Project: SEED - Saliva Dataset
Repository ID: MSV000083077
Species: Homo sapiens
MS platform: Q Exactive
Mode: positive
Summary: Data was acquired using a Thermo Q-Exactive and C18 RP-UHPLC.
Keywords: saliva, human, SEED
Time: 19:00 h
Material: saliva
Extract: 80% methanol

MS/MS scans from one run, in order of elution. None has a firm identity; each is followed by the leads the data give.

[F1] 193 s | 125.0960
55.018 / 13.4% "C3H3O+ loss of C5H10"; 55.055 / 79.3% "C4H7+ loss of C4H6O"; 56.965 / 7.8%; 57.034 / 3.3%; 67.055 / 18.0% "C5H7+ loss of C3H6O"; 69.034 / 7.3% "C4H5O+ loss of C4H8"; 69.070 / 20.4% "C5H9+ loss of C3H4O"; 71.952 / 6.3%; 79.054 / 23.0% "C6H7+ loss of C2H6O"; 81.070 / 40.1% "C6H9+ loss of C2H4O"; 83.049 / 9.5% "C5H7O+ loss of C3H6"; 83.086 / 9.4% "C6H11+ loss of C2H2O"; 84.960 / 98.9%; 97.101 / 39.4% "C7H13+ loss of CO"; 102.970 / 17.8%; 107.086 / 21.6% "C8H11+ loss of H2O"; 120.981 / 5.4%; 125.096 / 100.0% "precursor"
Call: Ion C8H13O+, likely [M+H]+ of C8H12O; structure open.

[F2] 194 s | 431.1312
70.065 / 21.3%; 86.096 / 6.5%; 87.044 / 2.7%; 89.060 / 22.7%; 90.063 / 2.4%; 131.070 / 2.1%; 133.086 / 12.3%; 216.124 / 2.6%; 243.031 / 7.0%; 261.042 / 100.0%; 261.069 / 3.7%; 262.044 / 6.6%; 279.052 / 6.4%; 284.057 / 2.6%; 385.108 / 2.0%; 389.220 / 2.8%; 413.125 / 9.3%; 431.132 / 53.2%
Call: Fragments with one fitting formula: 133.086 C6H13O3+, 89.060 C4H9O2+, 86.096 C5H12N+, 70.065 C4H8N+. Formula: undetermined. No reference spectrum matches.

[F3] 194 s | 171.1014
55.055 / 62.3% "C4H7+ loss of C5H8O3"; 67.055 / 12.0% "C5H7+ loss of C4H8O3"; 69.070 / 13.3% "C5H9+ loss of C4H6O3"; 72.045 / 61.9%; 79.054 / 13.1% "C6H7+ loss of C3H8O3"; 81.070 / 6.5% "C6H9+ loss of C3H6O3"; 83.086 / 51.3% "C6H11+ loss of C3H4O3"; 86.097 / 4.9%; 89.071 / 100.0%; 91.913 / 4.8%; 97.101 / 45.5% "C7H13+ loss of C2H2O3"; 107.085 / 11.5% "C8H11+ loss of CH2O2 + H2O"; 111.044 / 6.9% "C6H7O2+ loss of C3H8O"; 125.096 / 15.2% "C8H13O+ loss of CH2O2"; 130.966 / 11.3%; 148.977 / 25.6%; 169.028 / 4.7%; 171.101 / 6.0% "precursor"
Call: Ion formula C9H15O3+; adduct and structure open.

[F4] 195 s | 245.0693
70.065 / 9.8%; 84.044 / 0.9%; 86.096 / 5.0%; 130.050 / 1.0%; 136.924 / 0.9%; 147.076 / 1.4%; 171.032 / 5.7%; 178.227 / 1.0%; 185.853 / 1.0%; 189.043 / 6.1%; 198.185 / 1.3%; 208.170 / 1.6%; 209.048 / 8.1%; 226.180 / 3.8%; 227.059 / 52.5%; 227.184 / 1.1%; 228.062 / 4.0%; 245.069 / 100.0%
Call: Likely metal adduct ion.

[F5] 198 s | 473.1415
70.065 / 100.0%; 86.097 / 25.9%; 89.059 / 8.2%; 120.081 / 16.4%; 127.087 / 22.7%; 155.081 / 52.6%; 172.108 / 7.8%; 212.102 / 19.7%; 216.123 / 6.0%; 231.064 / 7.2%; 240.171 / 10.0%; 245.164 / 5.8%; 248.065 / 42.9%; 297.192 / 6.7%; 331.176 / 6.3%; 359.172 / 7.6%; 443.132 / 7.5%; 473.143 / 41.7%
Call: Fragments with one fitting formula: 155.081 C7H11N2O2+, 127.087 C6H11N2O+, 120.081 C8H10N+, 89.059 C4H9O2+, 86.097 C5H12N+, 70.065 C4H8N+. Formula: undetermined. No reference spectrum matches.

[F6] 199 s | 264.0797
53.039 / 7.6% "C4H5+"; 70.065 / 100.0% "C4H8N+ loss of C8H6N2O2S"; 71.069 / 7.2%; 82.051 / 1.0%; 95.049 / 7.5% "C6H7O+ loss of C6H7N3OS"; 120.081 / 1.4%; 123.079 / 13.7% "C6H9N3+•"; 141.000 / 15.6% "C6H5O2S+ loss of C6H9N3"; 166.086 / 1.8%; 172.058 / 1.2%; 190.096 / 1.4%; 198.103 / 5.7% "C12H12N3+ loss of H2O2S"; 219.147 / 4.9%; 220.151 / 1.3%; 256.759 / 1.1%; 264.080 / 73.7% "precursor"
Call: Tentatively N-(4,6-dimethylpyrimidin-2-yl)benzenesulfonamide, Cc1cc(C)nc(NS(=O)(=O)c2ccccc2)n1 (C12H13N3O2S, [M+H]+).
Possible structures for C12H13N3O2S [M+H]+ (probability): N-(4,6-dimethylpyrimidin-2-yl)benzenesulfonamide, Cc1cc(C)nc(NS(=O)(=O)c2ccccc2)n1: 0.63; not listed: 0.37

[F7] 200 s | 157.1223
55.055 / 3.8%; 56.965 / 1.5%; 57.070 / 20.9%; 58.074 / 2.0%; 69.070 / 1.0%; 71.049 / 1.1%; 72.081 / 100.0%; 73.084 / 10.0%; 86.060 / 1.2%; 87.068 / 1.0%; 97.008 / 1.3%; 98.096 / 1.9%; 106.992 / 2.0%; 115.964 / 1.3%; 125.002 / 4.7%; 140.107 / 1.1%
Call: Ion C9H17O2+, likely [M+H]+ of C9H16O2; structure open. Some main peaks are unassigned, so the spectrum may be mixed.

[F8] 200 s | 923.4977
70.065 / 100.0% "C4H8N+"; 84.044 / 26.3% "C4H6NO+"; 86.096 / 11.1% "C5H12N+"; 101.071 / 42.4% "C4H9N2O+"; 115.087 / 16.1% "C5H11N2O+"; 126.055 / 25.0% "C6H8NO2+"; 127.087 / 18.4% "C6H11N2O+"; 155.081 / 50.4% "C7H11N2O2+"; 166.086 / 14.3% "C9H12NO2+"; 181.097 / 16.7% "C9H13N2O2+"; 212.139 / 10.3% "C10H18N3O2+"; 226.118 / 38.4% "C10H16N3O3+"; 250.155 / 10.0% "C13H20N3O2+"; 263.138 / 32.8% "C14H19N2O3+"; 268.166 / 9.8% "C13H22N3O3+"; 305.159 / 9.8%; 323.172 / 23.3%; 585.304 / 24.9%
Call: Ion C45H67N10O11+, likely [M+H]+ of C45H66N10O11; structure open.

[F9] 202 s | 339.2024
59.050 / 19.3% "C3H7O+"; 70.065 / 88.0% "C4H8N+"; 73.065 / 14.1% "C4H9O+"; 86.096 / 31.3% "C5H12N+"; 87.044 / 36.1% "C4H7O2+"; 89.060 / 6.6%; 103.075 / 6.7% "C5H11O2+"; 117.091 / 8.3% "C6H13O2+"; 127.086 / 61.6% "C6H11N2O+"; 139.123 / 6.8% "C8H15N2+"; 153.102 / 6.1% "C8H13N2O+ loss of C8H14N2O3"; 155.081 / 100.0% "C7H11N2O2+ loss of C9H16N2O2"; 183.149 / 24.8% "C10H19N2O+ loss of C6H8N2O3"; 226.119 / 7.4% "C10H16N3O3+ loss of C6H11NO"; 240.170 / 7.3% "C12H22N3O2+ loss of C4H5NO2"; 250.155 / 17.2% "C13H20N3O2+ loss of C3H7NO2"; 268.166 / 16.9% "C13H22N3O3+ loss of C3H5NO"; 311.207 / 4.5% "C15H27N4O3+ loss of CO"
Call: Ion C16H27N4O4+, likely [M+H]+ of C16H26N4O4; structure open.

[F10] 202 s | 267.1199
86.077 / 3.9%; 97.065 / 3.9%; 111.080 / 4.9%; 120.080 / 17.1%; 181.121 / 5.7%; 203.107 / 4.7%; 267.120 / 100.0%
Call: Fragments with one fitting formula: 120.080 C8H10N+, 97.065 C6H9O+. Formula: undetermined. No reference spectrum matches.

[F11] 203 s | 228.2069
57.070 / 1.1%; 70.065 / 20.3% "C4H8N+ loss of C8H18N2O"; 86.096 / 2.2%; 110.071 / 1.7%; 127.112 / 5.6% "C8H15O+ loss of C4H11N3"; 135.092 / 4.4%; 153.102 / 2.1%; 184.170 / 100.0% "C11H22NO+ loss of CH4N2"; 211.125 / 1.2%
Call: Best ion formula, uncertain: C12H26N3O+.

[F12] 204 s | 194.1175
58.066 / 13.4% "C3H8N+ loss of C8H8O2"; 79.054 / 0.9%; 91.913 / 1.0%; 105.070 / 1.2%; 107.049 / 3.5% "C7H7O+ loss of C4H9NO"; 107.086 / 1.0%; 121.064 / 1.0%; 121.102 / 0.9%; 133.066 / 1.0%; 134.096 / 1.7%; 135.044 / 53.8% "C8H7O2+ loss of C3H9N"; 135.116 / 0.9%; 136.048 / 1.3%; 137.096 / 1.0%; 138.066 / 1.5%; 171.030 / 1.1%; 177.126 / 0.8%; 194.117 / 100.0% "precursor"
Call: Tentatively (4-carboxyphenyl)methyl-trimethylazanium, C[N+](C)(C)Cc1ccc(C(=O)O)cc1 (C11H16NO2, [M]+).
Possible structures for C11H16NO2 [M]+ (probability): (4-carboxyphenyl)methyl-trimethylazanium, C[N+](C)(C)Cc1ccc(C(=O)O)cc1: 0.56; (3-carboxyphenyl)methyl-trimethylazanium, C[N+](C)(C)Cc1cccc(C(=O)O)c1: 0.06; not listed: 0.38

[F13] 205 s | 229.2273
57.070 / 1.4%; 67.054 / 1.1%; 70.065 / 22.5% "C4H8N+ loss of C9H21NO"; 105.034 / 5.7%; 127.112 / 5.6% "C8H15O+ loss of C5H14N2"; 135.092 / 6.6%; 153.102 / 5.1%; 163.028 / 3.3%; 184.170 / 100.0% "C11H22NO+ loss of C2H7N"; 185.173 / 4.2%; 197.012 / 1.1%; 229.227 / 36.8% "precursor"
Call: Likely N-[3-(dimethylamino)propyl]octanamide, CCCCCCCC(=O)NCCCN(C)C (C13H28N2O, [M+H]+).
Possible structures for C13H28N2O [M+H]+ (probability): N-[3-(dimethylamino)propyl]octanamide, CCCCCCCC(=O)NCCCN(C)C: 0.75; not listed: 0.25

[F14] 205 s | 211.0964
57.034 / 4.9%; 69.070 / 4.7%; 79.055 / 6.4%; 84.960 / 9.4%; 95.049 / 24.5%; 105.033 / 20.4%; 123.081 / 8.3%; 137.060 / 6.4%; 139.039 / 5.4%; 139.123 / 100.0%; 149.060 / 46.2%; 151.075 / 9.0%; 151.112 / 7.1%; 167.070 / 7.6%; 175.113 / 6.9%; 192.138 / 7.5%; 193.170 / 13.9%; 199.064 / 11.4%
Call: Ion C11H15O4+, likely [M+H]+ of C11H14O4; structure open.

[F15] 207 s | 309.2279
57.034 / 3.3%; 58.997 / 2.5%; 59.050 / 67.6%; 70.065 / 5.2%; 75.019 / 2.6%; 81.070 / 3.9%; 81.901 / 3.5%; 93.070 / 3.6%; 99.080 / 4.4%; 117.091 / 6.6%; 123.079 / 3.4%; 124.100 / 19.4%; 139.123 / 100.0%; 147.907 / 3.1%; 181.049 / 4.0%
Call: Best ion formula, uncertain: C15H33O6+. A better scan would help confirm this. Some main peaks are unassigned, so the spectrum may be mixed.

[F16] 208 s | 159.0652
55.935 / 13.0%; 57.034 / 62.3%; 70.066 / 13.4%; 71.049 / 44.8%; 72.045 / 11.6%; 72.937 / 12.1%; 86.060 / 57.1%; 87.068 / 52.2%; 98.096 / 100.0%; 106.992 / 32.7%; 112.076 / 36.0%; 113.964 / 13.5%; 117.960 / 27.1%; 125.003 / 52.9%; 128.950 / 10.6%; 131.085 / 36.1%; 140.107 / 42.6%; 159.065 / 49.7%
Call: Fragments with one fitting formula: 86.060 C4H8NO+, 71.049 C4H7O+, 57.034 C3H5O+. Formula: undetermined. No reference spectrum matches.

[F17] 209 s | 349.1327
71.049 / 13.4% "C4H7O+"; 96.044 / 20.7% "C5H6NO+"; 106.065 / 78.7% "C7H8N+"; 108.044 / 24.0% "C6H6NO+"; 120.081 / 11.5% "C8H10N+"; 124.039 / 5.3% "C6H6NO2+"; 124.087 / 59.5% "C6H10N3+"; 133.065 / 9.8% "C9H9O+"; 136.039 / 15.1% "C7H6NO2+"; 163.099 / 12.8% "C10H13NO+•"; 164.107 / 30.4% "C10H14NO+ loss of C6H7N3O2S"; 178.086 / 93.8% "C10H12NO2+ loss of C6H9N3OS"; 190.121 / 4.5%; 204.044 / 81.2%; 225.114 / 4.5%; 226.053 / 33.7% "C10H12NO3S+ loss of C6H9N3"; 227.129 / 5.1% "C13H15N4+ loss of C3H6O3S"; 349.132 / 100.0% "precursor"
Call: Tentatively Cc1cc(C)nc(NS(=O)(=O)c2ccc(NC(=O)C(C)C)cc2)n1 or a related isomer (C16H20N4O3S, [M+H]+).

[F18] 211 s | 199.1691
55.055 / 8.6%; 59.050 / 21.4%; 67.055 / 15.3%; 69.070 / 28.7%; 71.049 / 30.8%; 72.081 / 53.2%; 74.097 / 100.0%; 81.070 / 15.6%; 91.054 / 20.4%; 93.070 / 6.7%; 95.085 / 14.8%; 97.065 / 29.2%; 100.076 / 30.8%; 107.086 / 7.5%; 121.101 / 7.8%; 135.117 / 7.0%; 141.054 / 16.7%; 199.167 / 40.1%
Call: Ion formula C12H23O2+; adduct and structure open.

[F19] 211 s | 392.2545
73.029 / 7.3% "C3H5O2+"; 79.052 / 2.6%; 86.097 / 51.2% "C5H12N+"; 89.060 / 13.5%; 120.081 / 100.0% "C8H10N+"; 125.063 / 3.2%; 133.085 / 4.0%; 163.803 / 3.4%; 164.830 / 4.0%; 233.165 / 54.9% "C14H21N2O+ loss of C7H13NO3"; 234.169 / 3.4%; 261.158 / 5.6%
Call: Tentatively Phe-Leu-Ile, CCC(C)C(NC(=O)C(CC(C)C)NC(=O)C(N)Cc1ccccc1)C(=O)O or a related isomer (C21H33N3O4, [M+H]+). Likely class: Polypeptides.

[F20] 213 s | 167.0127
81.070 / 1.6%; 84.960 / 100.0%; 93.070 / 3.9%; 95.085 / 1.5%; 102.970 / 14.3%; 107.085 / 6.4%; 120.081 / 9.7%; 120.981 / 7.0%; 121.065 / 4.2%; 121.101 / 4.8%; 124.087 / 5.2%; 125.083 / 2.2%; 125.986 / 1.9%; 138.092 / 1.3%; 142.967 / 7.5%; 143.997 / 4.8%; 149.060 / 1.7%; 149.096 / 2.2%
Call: Probably not a sample metabolite as such: calcium adduct ion, CaC5H7N2O2+.

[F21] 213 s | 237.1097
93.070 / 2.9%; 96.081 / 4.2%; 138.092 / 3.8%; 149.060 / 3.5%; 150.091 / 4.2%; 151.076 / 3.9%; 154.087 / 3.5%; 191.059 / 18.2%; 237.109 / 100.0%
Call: Ion formula C11H18NaO4+; adduct and structure open. This ion alone may not settle the call.

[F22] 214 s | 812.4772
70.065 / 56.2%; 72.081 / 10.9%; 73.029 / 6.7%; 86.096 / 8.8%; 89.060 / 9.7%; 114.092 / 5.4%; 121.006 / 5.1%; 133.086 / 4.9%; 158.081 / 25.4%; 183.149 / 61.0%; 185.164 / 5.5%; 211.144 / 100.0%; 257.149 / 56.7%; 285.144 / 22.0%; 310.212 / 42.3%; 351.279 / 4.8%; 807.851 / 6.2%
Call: Fragments with one fitting formula: 158.081 C7H12NO3+, 114.092 C6H12NO+, 89.060 C4H9O2+, 86.096 C5H12N+, 73.029 C3H5O2+, 72.081 C4H10N+, 70.065 C4H8N+. Formula: undetermined. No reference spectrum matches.

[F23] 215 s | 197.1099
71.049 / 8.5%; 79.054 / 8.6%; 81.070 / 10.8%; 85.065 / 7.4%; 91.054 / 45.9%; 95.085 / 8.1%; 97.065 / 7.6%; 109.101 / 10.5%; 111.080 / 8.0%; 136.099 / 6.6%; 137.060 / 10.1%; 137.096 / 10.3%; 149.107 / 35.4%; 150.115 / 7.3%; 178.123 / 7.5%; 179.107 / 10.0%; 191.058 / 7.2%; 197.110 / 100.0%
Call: Mass differences fit CH4S to 149.107. Fragments with one fitting formula: 149.107 C9H13N2+, 109.101 C8H13+, 95.085 C7H11+, 91.054 C7H7+, 81.070 C6H9+, 79.054 C6H7+. Formula: undetermined. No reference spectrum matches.

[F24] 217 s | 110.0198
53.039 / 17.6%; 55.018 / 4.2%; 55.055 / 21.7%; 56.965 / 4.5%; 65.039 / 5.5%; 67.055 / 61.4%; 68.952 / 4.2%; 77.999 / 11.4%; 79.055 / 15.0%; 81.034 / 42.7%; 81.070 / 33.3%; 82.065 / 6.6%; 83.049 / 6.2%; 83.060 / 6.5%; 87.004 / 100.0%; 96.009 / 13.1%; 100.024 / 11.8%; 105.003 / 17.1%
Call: Probably not a sample metabolite as such: magnesium adduct ion, MgC2H4N3O+. A better scan would help confirm this.

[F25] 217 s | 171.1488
55.055 / 4.0% "C4H7+ loss of C5H12N2O"; 56.965 / 3.0%; 72.045 / 57.8% "C3H6NO+ loss of C6H13N"; 83.086 / 14.1% "C6H11+ loss of C3H8N2O"; 88.953 / 5.2%; 89.071 / 78.1% "C3H9N2O+ loss of C6H10"; 89.940 / 10.4%; 97.008 / 3.3%; 107.085 / 2.6%; 107.950 / 3.3%; 111.044 / 3.3%; 125.961 / 4.2%; 130.966 / 12.6%; 131.898 / 2.8%; 147.945 / 3.5%; 148.019 / 5.6%; 148.977 / 38.3%; 171.149 / 100.0% "precursor"
Call: Ion C9H19N2O+, likely [M+H]+ of C9H18N2O; structure open.
Possible structures for C9H18N2O [M+H]+ (probability): 3-Cyclohexyl-1,1-dimethylurea, CN(C)C(=O)NC1CCCCC1: 0.24; not listed: 0.76
